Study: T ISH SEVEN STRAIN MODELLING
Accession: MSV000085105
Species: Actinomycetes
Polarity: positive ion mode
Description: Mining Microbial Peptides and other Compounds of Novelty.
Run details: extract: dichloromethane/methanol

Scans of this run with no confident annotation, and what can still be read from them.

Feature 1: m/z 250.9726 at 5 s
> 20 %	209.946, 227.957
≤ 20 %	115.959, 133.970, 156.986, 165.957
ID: Reads as inorganic or metal-containing ion. Estimated probability 0.80.

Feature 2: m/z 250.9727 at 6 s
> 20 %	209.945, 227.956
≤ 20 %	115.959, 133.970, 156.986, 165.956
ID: Reads as inorganic or metal-containing ion. Estimated probability 0.80.

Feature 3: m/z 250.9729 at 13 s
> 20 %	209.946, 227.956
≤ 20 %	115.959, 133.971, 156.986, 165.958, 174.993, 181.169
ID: Reads as inorganic or metal-containing ion. Estimated probability 0.80.

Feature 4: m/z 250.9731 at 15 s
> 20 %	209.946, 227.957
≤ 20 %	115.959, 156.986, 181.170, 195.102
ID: Reads as inorganic or metal-containing ion. Estimated probability 0.80.

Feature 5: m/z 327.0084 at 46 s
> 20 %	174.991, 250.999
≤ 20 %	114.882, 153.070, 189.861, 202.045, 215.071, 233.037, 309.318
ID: Best ion formula, uncertain: C9H19Cl3O4P+. Estimated probability 0.57.

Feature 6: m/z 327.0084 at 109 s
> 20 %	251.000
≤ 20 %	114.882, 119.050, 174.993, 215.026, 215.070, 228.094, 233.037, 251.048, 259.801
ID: Best ion formula, uncertain: C9H19Cl3O4P+.

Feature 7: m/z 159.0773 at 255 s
> 20 %	113.071 [C5H9N2O+ loss of CH2O2]
≤ 20 %	114.055, 115.087 [C5H11N2O+ loss of CO2], 117.066 [C4H9N2O2+ loss of C2H2O], 141.066 [C6H9N2O2+ loss of H2O]
ID: C6H11N2O3+; most likely C6H10N2O3 as [M+H]+. No structure assigned. Class: Carboxylic acids and derivatives. Estimated probability 0.89.
Ranked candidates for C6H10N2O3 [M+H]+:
5-hydroxyectoine, CC1=NC(C(=O)O)C(O)CN1 0.43
5-hydroxy-2-methylidene-1,3-diazinane-4-carboxylic acid, C=C1NCC(O)C(C(=O)O)N1 0.13
other 0.44

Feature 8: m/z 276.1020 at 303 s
> 20 %	200.086 [C13H11FN+ loss of C2H4O3], 244.076 [C14H11FNO2+ loss of CH4O]
≤ 20 %	202.101, 232.112 [C14H15FNO+ loss of CO2]
ID: C15H15FNO3+; most likely C15H14FNO3 as [M+H]+. No structure assigned. Estimated probability 0.89.
Ranked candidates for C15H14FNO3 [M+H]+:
COC1CCc2nc3ccc(F)cc3c(C(=O)O)c2C1 0.08
COC(=O)c1cnc(C)cc1-c1cc(CO)ccc1F 0.05
COC1CCc2nc3c(F)cccc3c(C(=O)O)c2C1 0.04
COC1CCc2nc3cc(F)ccc3c(C(=O)O)c2C1 0.04
other 0.79

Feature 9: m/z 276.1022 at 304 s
> 20 %	200.085 [C13H11FN+ loss of C2H4O3], 244.075 [C14H11FNO2+ loss of CH4O]
≤ 20 %	202.101, 232.111 [C14H15FNO+ loss of CO2]
ID: C15H15FNO3+; most likely C15H14FNO3 as [M+H]+. No structure assigned. Estimated probability 0.83.
Ranked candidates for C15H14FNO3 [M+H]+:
COC1CCc2nc3ccc(F)cc3c(C(=O)O)c2C1 0.08
COC(=O)c1cnc(C)cc1-c1cc(CO)ccc1F 0.04
COC1CCc2nc3c(F)cccc3c(C(=O)O)c2C1 0.04
COC1CCc2nc3cc(F)ccc3c(C(=O)O)c2C1 0.04
other 0.80

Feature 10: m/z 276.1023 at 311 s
> 20 %	200.086 [C13H11FN+ loss of C2H4O3], 244.076 [C14H11FNO2+ loss of CH4O]
≤ 20 %	202.101, 232.112 [C14H15FNO+ loss of CO2]
ID: C15H15FNO3+; most likely C15H14FNO3 as [M+H]+. No structure assigned. A better scan would help confirm this. Estimated probability 0.85.
Ranked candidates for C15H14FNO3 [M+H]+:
COC1CCc2nc3ccc(F)cc3c(C(=O)O)c2C1 0.08
COC(=O)c1cnc(C)cc1-c1cc(CO)ccc1F 0.04
COC1CCc2nc3cc(F)ccc3c(C(=O)O)c2C1 0.03
COC1CCc2nc3c(F)cccc3c(C(=O)O)c2C1 0.03
other 0.82

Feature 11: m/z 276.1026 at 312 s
> 20 %	200.086 [C13H11FN+ loss of C2H4O3], 244.076 [C14H11FNO2+ loss of CH4O]
≤ 20 %	186.077, 202.101, 232.112 [C14H15FNO+ loss of CO2]
ID: C15H15FNO3+; most likely C15H14FNO3 as [M+H]+. No structure assigned. A better scan would help confirm this. Estimated probability 0.83.
Ranked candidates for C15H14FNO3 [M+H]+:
COC1CCc2nc3ccc(F)cc3c(C(=O)O)c2C1 0.08
COC(=O)c1cnc(C)cc1-c1cc(CO)ccc1F 0.04
COC1CCc2nc3cc(F)ccc3c(C(=O)O)c2C1 0.03
COC1CCc2nc3c(F)cccc3c(C(=O)O)c2C1 0.03
other 0.82

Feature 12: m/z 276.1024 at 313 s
> 20 %	200.085 [C13H11FN+ loss of C2H4O3], 244.075 [C14H11FNO2+ loss of CH4O]
≤ 20 %	138.055, 186.076, 202.101, 232.111 [C14H15FNO+ loss of CO2]
ID: C15H15FNO3+; most likely C15H14FNO3 as [M+H]+. No structure assigned. A better scan would help confirm this. Estimated probability 0.83.
Ranked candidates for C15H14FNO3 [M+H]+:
COC1CCc2nc3ccc(F)cc3c(C(=O)O)c2C1 0.08
COC(=O)c1cnc(C)cc1-c1cc(CO)ccc1F 0.04
COC1CCc2nc3cc(F)ccc3c(C(=O)O)c2C1 0.03
COC1CCc2nc3c(F)cccc3c(C(=O)O)c2C1 0.03
other 0.82

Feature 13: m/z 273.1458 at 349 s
> 20 %	197.092 [C9H13N2O3+ loss of C3H8O2], 229.119 [C10H17N2O4+ loss of C2H4O], 241.119 [C11H17N2O4+ loss of CH4O]
≤ 20 %	211.109 [C10H15N2O3+ loss of C2H6O2], 211.144, 223.108, 255.135 [C12H19N2O4+ loss of H2O]
ID: Best ion formula, uncertain: C12H21N2O5+. Estimated probability 0.58.

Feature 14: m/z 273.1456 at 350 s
> 20 %	197.093 [C9H13N2O3+ loss of C3H8O2], 229.119 [C10H17N2O4+ loss of C2H4O], 241.119 [C11H17N2O4+ loss of CH4O]
≤ 20 %	211.108 [C10H15N2O3+ loss of C2H6O2], 211.146, 223.108, 255.134 [C12H19N2O4+ loss of H2O]
ID: Best ion formula, uncertain: C12H21N2O5+. Estimated probability 0.58.

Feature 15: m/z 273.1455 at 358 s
> 20 %	197.092 [C9H13N2O3+ loss of C3H8O2], 229.119 [C10H17N2O4+ loss of C2H4O], 241.119 [C11H17N2O4+ loss of CH4O], 255.134 [C12H19N2O4+ loss of H2O]
≤ 20 %	211.108 [C10H15N2O3+ loss of C2H6O2], 223.107 [C11H15N2O3+ loss of CH6O2]
ID: Best ion formula, uncertain: C12H21N2O5+. Estimated probability 0.58.

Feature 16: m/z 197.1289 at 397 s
> 20 %	149.108 [C9H13N2+ loss of CH4O2], 165.103 [C9H13N2O+ loss of CH4O], 179.118 [C10H15N2O+ loss of H2O]
≤ 20 %	121.076 [C7H9N2+ loss of C3H8O2], 127.087, 135.092 [C8H11N2+ loss of C2H6O2], 161.108, 179.083
ID: C10H17N2O2+; most likely C10H16N2O2 as [M+H]+. No structure assigned. A better scan would help confirm this. Estimated probability 0.79.
Ranked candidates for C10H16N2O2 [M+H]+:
2-[6-ethyl-5-(2-hydroxyethyl)pyrazin-2-yl]ethanol, CCc1nc(CCO)cnc1CCO 0.17
other 0.83

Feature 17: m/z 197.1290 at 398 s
> 20 %	149.108 [C9H13N2+ loss of CH4O2], 165.103 [C9H13N2O+ loss of CH4O], 179.118 [C10H15N2O+ loss of H2O]
≤ 20 %	121.076 [C7H9N2+ loss of C3H8O2], 127.087, 135.092 [C8H11N2+ loss of C2H6O2], 179.084
ID: C10H17N2O2+; most likely C10H16N2O2 as [M+H]+. No structure assigned. A better scan would help confirm this. Estimated probability 0.79.
Ranked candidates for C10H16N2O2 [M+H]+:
2-[6-ethyl-5-(2-hydroxyethyl)pyrazin-2-yl]ethanol, CCc1nc(CCO)cnc1CCO 0.17
other 0.83

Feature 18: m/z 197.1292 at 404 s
> 20 %	165.103 [C9H13N2O+ loss of CH4O], 179.119 [C10H15N2O+ loss of H2O]
≤ 20 %	121.076 [C7H9N2+ loss of C3H8O2], 135.092 [C8H11N2+ loss of C2H6O2], 137.108, 149.108 [C9H13N2+ loss of CH4O2]
ID: Ion formula C10H17N2O2+; adduct and structure open. A better scan would help confirm this. Estimated probability 0.93.

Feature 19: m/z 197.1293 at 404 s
> 20 %	165.103 [C9H13N2O+ loss of CH4O], 179.118 [C10H15N2O+ loss of H2O]
≤ 20 %	121.076 [C7H9N2+ loss of C3H8O2], 135.092 [C8H11N2+ loss of C2H6O2], 137.108, 149.108 [C9H13N2+ loss of CH4O2]
ID: C10H17N2O2+; most likely C10H16N2O2 as [M+H]+. No structure assigned. A better scan would help confirm this. Estimated probability 0.75.
Ranked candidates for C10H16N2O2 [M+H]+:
2-[6-ethyl-5-(2-hydroxyethyl)pyrazin-2-yl]ethanol, CCc1nc(CCO)cnc1CCO 0.15
other 0.85

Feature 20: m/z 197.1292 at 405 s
> 20 %	165.103 [C9H13N2O+ loss of CH4O], 179.119 [C10H15N2O+ loss of H2O]
≤ 20 %	121.076 [C7H9N2+ loss of C3H8O2], 135.092 [C8H11N2+ loss of C2H6O2], 149.108 [C9H13N2+ loss of CH4O2], 165.124
ID: C10H17N2O2+; most likely C10H16N2O2 as [M+H]+. No structure assigned. A better scan would help confirm this. Estimated probability 0.76.
Ranked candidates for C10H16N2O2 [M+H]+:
2-[6-ethyl-5-(2-hydroxyethyl)pyrazin-2-yl]ethanol, CCc1nc(CCO)cnc1CCO 0.15
other 0.85

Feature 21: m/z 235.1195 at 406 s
> 20 %	110.071 [C5H8N3+ loss of C6H7NO2], 162.102 [C9H12N3+ loss of C2H3NO2], 166.061 [C7H8N3O2+ loss of C4H7N], 179.106, 207.124 [C10H15N4O+ loss of CO], 217.108 [C11H13N4O+ loss of H2O]
≤ 20 %	138.067 [C6H8N3O+ loss of C5H7NO], 190.097 [C10H12N3O+ loss of CH3NO], 191.129, 218.092 [C11H12N3O2+ loss of NH3]
ID: Tentatively Cyclo(his-pro), O=C1C(Cc2cnc[nH]2)N=C(O)C2CCCN12 (C11H14N4O2, [M+H]+). Class: Carboxylic acids and derivatives. Estimated probability 0.58.
Ranked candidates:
Cyclo(his-pro), O=C1C(Cc2cnc[nH]2)N=C(O)C2CCCN12 as [M+H]+ 0.58
Pro-His, O=C(O)C(Cc1cnc[nH]1)NC(=O)C1CCCN1 as [M+H-H2O]+ 0.05
other 0.37

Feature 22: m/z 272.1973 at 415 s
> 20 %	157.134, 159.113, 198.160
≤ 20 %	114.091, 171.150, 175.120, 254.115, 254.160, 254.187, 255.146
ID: Tentative formulas, best first: C13H26N3O3+ (81% of fragment height). Top candidate: [M+H]+ of C13H25N3O3. Under C13H26N3O3+: fragments: 254.187 C13H24N3O2+, 198.160 C10H20N3O+, 171.150 C9H19N2O+, 159.113 C7H15N2O2+, 157.134 C8H17N2O+, 114.091 C6H12NO+.

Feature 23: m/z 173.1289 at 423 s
> 20 %	113.107 [C6H13N2+ loss of C2H4O2], 114.091 [C6H12NO+ from *CCCCNC(C)=O], 131.118 [C6H15N2O+ loss of C2H2O]
≤ 20 %	111.044, 155.070, 155.118 [C8H15N2O+ loss of H2O]
ID: Likely N-(4-acetamidobutyl)acetamide, CC(=O)NCCCCNC(C)=O (C8H16N2O2, [M+H]+). Estimated probability 0.75.
Ranked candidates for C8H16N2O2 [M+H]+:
N-(4-acetamidobutyl)acetamide, CC(=O)NCCCCNC(C)=O 0.75
other 0.25

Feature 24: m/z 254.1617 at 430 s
> 20 %	194.129 [C10H16N3O+ loss of CH4N2O], 195.113 [C10H15N2O2+ loss of CH5N3], 237.135 [C11H17N4O2+ loss of NH3]
≤ 20 %	212.139 [C10H18N3O2+ loss of CH2N2], 220.108
ID: [M+H]+ of C11H19N5O2; a weak lead is Verpacamide A, NC(N)=NCCCC1NC(=O)C2CCCN2C1=O or something close to it. Class: Carboxylic acids and derivatives. Estimated probability 0.57.
Ranked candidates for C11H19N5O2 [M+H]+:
Verpacamide A, NC(N)=NCCCC1NC(=O)C2CCCN2C1=O 0.57
other 0.43

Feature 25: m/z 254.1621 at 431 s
> 20 %	194.130 [C10H16N3O+ loss of CH4N2O], 195.113 [C10H15N2O2+ loss of CH5N3], 237.136 [C11H17N4O2+ loss of NH3]
≤ 20 %	212.140 [C10H18N3O2+ loss of CH2N2], 220.109
ID: [M+H]+ of C11H19N5O2; a weak lead is Verpacamide A, NC(N)=NCCCC1NC(=O)C2CCCN2C1=O or something close to it. Class: Carboxylic acids and derivatives. Estimated probability 0.57.
Ranked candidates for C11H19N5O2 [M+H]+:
Verpacamide A, NC(N)=NCCCC1NC(=O)C2CCCN2C1=O 0.57
other 0.43

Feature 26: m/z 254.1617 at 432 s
> 20 %	194.129 [C10H16N3O+ loss of CH4N2O], 195.113 [C10H15N2O2+ loss of CH5N3], 237.135 [C11H17N4O2+ loss of NH3]
≤ 20 %	212.140 [C10H18N3O2+ loss of CH2N2], 220.108
ID: [M+H]+ of C11H19N5O2; a weak lead is Verpacamide A, NC(N)=NCCCC1NC(=O)C2CCCN2C1=O or something close to it. Class: Carboxylic acids and derivatives. Estimated probability 0.57.
Ranked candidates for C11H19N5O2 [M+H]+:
Verpacamide A, NC(N)=NCCCC1NC(=O)C2CCCN2C1=O 0.57
other 0.43

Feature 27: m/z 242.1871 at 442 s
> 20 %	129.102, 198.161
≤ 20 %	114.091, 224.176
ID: Tentative formulas, best first: C12H24N3O2+ (100% of fragment height). Top candidate: [M+H]+ of C12H23N3O2. Under C12H24N3O2+: peaks explained: 198.161 C10H20N3O+, 129.102 C6H13N2O+, 114.091 C6H12NO+.

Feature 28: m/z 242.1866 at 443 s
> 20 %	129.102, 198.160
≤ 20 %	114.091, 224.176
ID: Tentative formulas, best first: C12H24N3O2+ (100% of fragment height). Top candidate: [M+H]+ of C12H23N3O2. Under C12H24N3O2+: main product ions: 198.160 C10H20N3O+, 129.102 C6H13N2O+, 114.091 C6H12NO+.

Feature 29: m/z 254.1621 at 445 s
> 20 %	194.129 [C10H16N3O+ loss of CH4N2O], 195.112 [C10H15N2O2+ loss of CH5N3], 237.134 [C11H17N4O2+ loss of NH3]
≤ 20 %	141.102 [C7H13N2O+ loss of C4H7N3O], 212.139 [C10H18N3O2+ loss of CH2N2], 220.108
ID: [M+H]+ of C11H19N5O2; a weak lead is Verpacamide A, NC(N)=NCCCC1NC(=O)C2CCCN2C1=O or something close to it. Class: Carboxylic acids and derivatives. Estimated probability 0.58.
Ranked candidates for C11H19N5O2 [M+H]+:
Verpacamide A, NC(N)=NCCCC1NC(=O)C2CCCN2C1=O 0.58
other 0.42

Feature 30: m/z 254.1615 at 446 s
> 20 %	194.129 [C10H16N3O+ loss of CH4N2O], 195.113 [C10H15N2O2+ loss of CH5N3], 237.135 [C11H17N4O2+ loss of NH3]
≤ 20 %	141.102 [C7H13N2O+ loss of C4H7N3O], 212.139 [C10H18N3O2+ loss of CH2N2], 220.108
ID: [M+H]+ of C11H19N5O2; a weak lead is Verpacamide A, NC(N)=NCCCC1NC(=O)C2CCCN2C1=O or something close to it. Class: Carboxylic acids and derivatives. Estimated probability 0.59.
Ranked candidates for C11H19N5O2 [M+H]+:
Verpacamide A, NC(N)=NCCCC1NC(=O)C2CCCN2C1=O 0.59
other 0.41

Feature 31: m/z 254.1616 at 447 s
> 20 %	194.129 [C10H16N3O+ loss of CH4N2O], 195.113 [C10H15N2O2+ loss of CH5N3], 237.135 [C11H17N4O2+ loss of NH3]
≤ 20 %	141.102, 212.140, 220.108
ID: [M+H]+ of C11H19N5O2; a weak lead is Verpacamide A, NC(N)=NCCCC1NC(=O)C2CCCN2C1=O or something close to it. Class: Carboxylic acids and derivatives. Estimated probability 0.59.
Ranked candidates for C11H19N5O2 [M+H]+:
Verpacamide A, NC(N)=NCCCC1NC(=O)C2CCCN2C1=O 0.59
other 0.41

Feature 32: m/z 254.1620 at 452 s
> 20 %	194.129 [C10H16N3O+ loss of CH4N2O], 195.113 [C10H15N2O2+ loss of CH5N3], 237.135 [C11H17N4O2+ loss of NH3]
≤ 20 %	212.140, 220.108
ID: [M+H]+ of C11H19N5O2; a weak lead is Verpacamide A, NC(N)=NCCCC1NC(=O)C2CCCN2C1=O or something close to it. Estimated probability 0.59.
Ranked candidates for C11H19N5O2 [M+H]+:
Verpacamide A, NC(N)=NCCCC1NC(=O)C2CCCN2C1=O 0.59
other 0.41

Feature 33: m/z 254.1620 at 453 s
> 20 %	194.130 [C10H16N3O+ loss of CH4N2O], 195.114 [C10H15N2O2+ loss of CH5N3], 237.136 [C11H17N4O2+ loss of NH3]
≤ 20 %	212.140, 220.109
ID: [M+H]+ of C11H19N5O2; a weak lead is Verpacamide A, NC(N)=NCCCC1NC(=O)C2CCCN2C1=O or something close to it. Class: Carboxylic acids and derivatives. Estimated probability 0.59.
Ranked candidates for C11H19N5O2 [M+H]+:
Verpacamide A, NC(N)=NCCCC1NC(=O)C2CCCN2C1=O 0.59
other 0.41

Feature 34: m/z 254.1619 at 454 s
> 20 %	194.129 [C10H16N3O+ loss of CH4N2O], 195.113 [C10H15N2O2+ loss of CH5N3], 237.135 [C11H17N4O2+ loss of NH3]
≤ 20 %	141.102 [C7H13N2O+ loss of C4H7N3O], 212.140, 220.108
ID: [M+H]+ of C11H19N5O2; a weak lead is Verpacamide A, NC(N)=NCCCC1NC(=O)C2CCCN2C1=O or something close to it. Estimated probability 0.59.
Ranked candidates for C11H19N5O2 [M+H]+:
Verpacamide A, NC(N)=NCCCC1NC(=O)C2CCCN2C1=O 0.59
other 0.41
